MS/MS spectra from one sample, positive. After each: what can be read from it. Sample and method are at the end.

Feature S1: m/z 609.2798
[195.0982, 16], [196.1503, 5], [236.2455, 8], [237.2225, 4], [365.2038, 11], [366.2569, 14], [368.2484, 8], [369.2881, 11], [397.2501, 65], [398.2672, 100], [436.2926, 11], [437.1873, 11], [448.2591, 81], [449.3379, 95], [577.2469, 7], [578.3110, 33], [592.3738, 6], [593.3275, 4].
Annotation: [M+H]+ of C33H40N2O9; best candidate, uncertain: Reserpine, COC(=O)C1C2CC3c4[nH]c5cc(OC)ccc5c4CCN3CC2CC(OC(=O)c2cc(OC)c(OC)c(OC)c2)C1OC. This scan alone may not settle the call. Confidence 0.58. Retention time: 25.1 min. Energy setting: 35.
Annotated peaks: m/z 398.2672 C25H36NO3+; m/z 195.0982 C6H15N2O5+
Candidates for C33H40N2O9 [M+H]+, with the chance of each: Reserpine, COC(=O)C1C2CC3c4[nH]c5cc(OC)ccc5c4CCN3CC2CC(OC(=O)c2cc(OC)c(OC)c(OC)c2)C1OC 58%; Methoserpidine, COC(=O)C1C2CC3c4[nH]c5ccc(OC)cc5c4CCN3CC2CC(OC(=O)c2cc(OC)c(OC)c(OC)c2)C1OC 10%; other 32%

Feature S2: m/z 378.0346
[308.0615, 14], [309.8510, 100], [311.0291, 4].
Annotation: Reads as inorganic or metal-containing ion. This scan alone may not settle the call. Confidence 0.78. Retention time: 27.8 min. Energy setting: 35.

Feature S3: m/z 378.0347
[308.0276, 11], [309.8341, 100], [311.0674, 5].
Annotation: Reads as inorganic or metal-containing ion. Confidence 0.80. Retention time: 23.8 min. Energy setting: 35.

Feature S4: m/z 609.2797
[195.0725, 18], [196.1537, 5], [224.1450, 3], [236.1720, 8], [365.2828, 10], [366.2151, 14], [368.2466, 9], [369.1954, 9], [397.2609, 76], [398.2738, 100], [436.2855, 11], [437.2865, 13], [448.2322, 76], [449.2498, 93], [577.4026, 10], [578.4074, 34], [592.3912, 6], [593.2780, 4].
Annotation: [M+H]+ of C33H40N2O9; best candidate, uncertain: Reserpine, COC(=O)C1C2CC3c4[nH]c5cc(OC)ccc5c4CCN3CC2CC(OC(=O)c2cc(OC)c(OC)c(OC)c2)C1OC. This scan alone may not settle the call. Confidence 0.52. Retention time: 26.4 min. Energy setting: 35.
Annotated peaks: m/z 448.2322 C24H34NO7+; m/z 437.2865 C32H37O+; m/z 436.2855 C28H38NO3+; m/z 369.1954 C25H25N2O+
Candidates for C33H40N2O9 [M+H]+, with the chance of each: Reserpine, COC(=O)C1C2CC3c4[nH]c5cc(OC)ccc5c4CCN3CC2CC(OC(=O)c2cc(OC)c(OC)c(OC)c2)C1OC 52%; Methoserpidine, COC(=O)C1C2CC3c4[nH]c5ccc(OC)cc5c4CCN3CC2CC(OC(=O)c2cc(OC)c(OC)c(OC)c2)C1OC 7%; COc1ccc2c3c([nH]c2c1)C1CC2C(CC(OC(=O)c4cc(OC)c(OC)c(OC)c4)C(OC)C2OC(C)=O)CN1CC3 3%; other 38%

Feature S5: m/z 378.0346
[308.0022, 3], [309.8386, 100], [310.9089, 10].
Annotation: Reads as inorganic or metal-containing ion. This scan alone may not settle the call. Confidence 0.78. Retention time: 24.5 min. Energy setting: 35.

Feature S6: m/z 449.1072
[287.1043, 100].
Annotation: Ion formula probably C21H21O11+. This scan alone may not settle the call. Confidence 0.77. Retention time: 23.9 min. Energy setting: 35.

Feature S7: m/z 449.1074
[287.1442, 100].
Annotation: Ion formula probably C21H21O11+. This scan alone may not settle the call. Much of the strong signal is not assigned to this ion. Retention time: 23.9 min. Energy setting: 35.

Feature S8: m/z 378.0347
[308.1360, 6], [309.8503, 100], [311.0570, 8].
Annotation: Reads as inorganic or metal-containing ion. This scan alone may not settle the call. Confidence 0.78. Retention time: 25.4 min. Energy setting: 35.

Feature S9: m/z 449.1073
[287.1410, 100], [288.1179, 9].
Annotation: Ion formula probably C21H21O11+. This scan alone may not settle the call. Much of the strong signal is not assigned to this ion. Retention time: 23.8 min. Energy setting: 35.

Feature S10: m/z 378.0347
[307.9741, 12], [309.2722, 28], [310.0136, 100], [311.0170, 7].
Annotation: Reads as inorganic or metal-containing ion. This scan alone may not settle the call. Confidence 0.78. Retention time: 24.4 min. Energy setting: 35.

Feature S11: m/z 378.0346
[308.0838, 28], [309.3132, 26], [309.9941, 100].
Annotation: Reads as inorganic or metal-containing ion. This scan alone may not settle the call. Confidence 0.78. Retention time: 26.6 min. Energy setting: 35.

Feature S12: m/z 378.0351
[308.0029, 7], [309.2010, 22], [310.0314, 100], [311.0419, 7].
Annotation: Reads as inorganic or metal-containing ion. This scan alone may not settle the call. Confidence 0.78. Retention time: 24.8 min. Energy setting: 35.

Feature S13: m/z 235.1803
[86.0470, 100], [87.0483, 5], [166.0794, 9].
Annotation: Ion formula probably C14H23N2O+. This scan alone may not settle the call. Confidence 0.70. Retention time: 26.2 min. Energy setting: 35.

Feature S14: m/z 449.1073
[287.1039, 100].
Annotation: Ion formula probably C21H21O11+. This scan alone may not settle the call. Confidence 0.77. Retention time: 23.8 min. Energy setting: 35.

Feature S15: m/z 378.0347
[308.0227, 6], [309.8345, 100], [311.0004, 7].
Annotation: Reads as inorganic or metal-containing ion. This scan alone may not settle the call. Confidence 0.78. Retention time: 24.2 min. Energy setting: 35.

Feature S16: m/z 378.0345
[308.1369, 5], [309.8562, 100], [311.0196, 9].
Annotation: Reads as inorganic or metal-containing ion. This scan alone may not settle the call. Confidence 0.78. Retention time: 26.3 min. Energy setting: 35.

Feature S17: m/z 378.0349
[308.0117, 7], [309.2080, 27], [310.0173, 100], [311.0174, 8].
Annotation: Reads as inorganic or metal-containing ion. This scan alone may not settle the call. Confidence 0.78. Retention time: 25.8 min. Energy setting: 35.

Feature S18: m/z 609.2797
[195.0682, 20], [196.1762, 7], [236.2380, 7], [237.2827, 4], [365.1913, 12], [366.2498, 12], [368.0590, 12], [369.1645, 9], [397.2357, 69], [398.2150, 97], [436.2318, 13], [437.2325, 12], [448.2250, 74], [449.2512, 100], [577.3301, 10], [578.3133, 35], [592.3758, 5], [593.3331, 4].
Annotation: Ion formula probably C33H41N2O9+. This scan alone may not settle the call. Confidence 0.74. Retention time: 27.8 min. Energy setting: 35.
Annotated peaks: m/z 448.2250 C31H30NO2+; m/z 436.2318 C23H34NO7+; m/z 369.1645 C17H25N2O7+; m/z 236.2380 C16H30N+

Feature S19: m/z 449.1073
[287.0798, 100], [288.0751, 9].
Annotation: Ion formula probably C21H21O11+. This scan alone may not settle the call. Much of the strong signal is not assigned to this ion. Retention time: 23.8 min. Energy setting: 35.

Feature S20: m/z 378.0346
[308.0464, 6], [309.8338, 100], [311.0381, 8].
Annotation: Reads as inorganic or metal-containing ion. This scan alone may not settle the call. Confidence 0.78. Retention time: 27.2 min. Energy setting: 35.

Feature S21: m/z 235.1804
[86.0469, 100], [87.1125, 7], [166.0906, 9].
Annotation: Ion formula probably C14H23N2O+. Confidence 0.66. Retention time: 24.0 min. Energy setting: 35.

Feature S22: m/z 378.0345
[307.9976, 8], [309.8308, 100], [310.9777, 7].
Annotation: Reads as inorganic or metal-containing ion. This scan alone may not settle the call. Confidence 0.78. Retention time: 27.3 min. Energy setting: 35.

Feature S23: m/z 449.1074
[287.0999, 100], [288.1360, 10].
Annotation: Ion formula probably C21H21O11+. This scan alone may not settle the call. Retention time: 23.9 min. Energy setting: 35.

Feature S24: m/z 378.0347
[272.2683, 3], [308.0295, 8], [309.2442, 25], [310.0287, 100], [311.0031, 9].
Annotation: Reads as inorganic or metal-containing ion. This scan alone may not settle the call. Confidence 0.78. Retention time: 27.7 min. Energy setting: 35.

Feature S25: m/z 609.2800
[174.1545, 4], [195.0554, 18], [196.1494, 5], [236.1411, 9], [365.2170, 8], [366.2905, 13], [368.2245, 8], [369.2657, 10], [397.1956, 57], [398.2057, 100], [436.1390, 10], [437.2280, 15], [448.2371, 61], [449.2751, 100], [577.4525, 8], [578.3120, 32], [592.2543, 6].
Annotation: [M+H]+ of C33H40N2O9; best candidate, uncertain: Reserpine, COC(=O)C1C2CC3c4[nH]c5cc(OC)ccc5c4CCN3CC2CC(OC(=O)c2cc(OC)c(OC)c(OC)c2)C1OC. This scan alone may not settle the call. Confidence 0.52. Retention time: 27.3 min. Energy setting: 35.
Annotated peaks: m/z 592.2543 C33H38NO9+ (loss of NH3); m/z 436.1390 C24H22NO7+; m/z 365.2170 C17H33O8+; m/z 195.0554 C12H7N2O+
Candidates for C33H40N2O9 [M+H]+, with the chance of each: Reserpine, COC(=O)C1C2CC3c4[nH]c5cc(OC)ccc5c4CCN3CC2CC(OC(=O)c2cc(OC)c(OC)c(OC)c2)C1OC 52%; Methoserpidine, COC(=O)C1C2CC3c4[nH]c5ccc(OC)cc5c4CCN3CC2CC(OC(=O)c2cc(OC)c(OC)c(OC)c2)C1OC 4%; other 44%

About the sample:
Listed for the study as a whole: Jatropha curcas, blank sample
Mass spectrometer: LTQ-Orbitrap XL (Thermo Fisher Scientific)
This injection: dev stage: stage 1 (female flower-buds); isolate: KDRI2022_SE15_JC0001; tissue: fruit; organism: Jatropha curcas
Data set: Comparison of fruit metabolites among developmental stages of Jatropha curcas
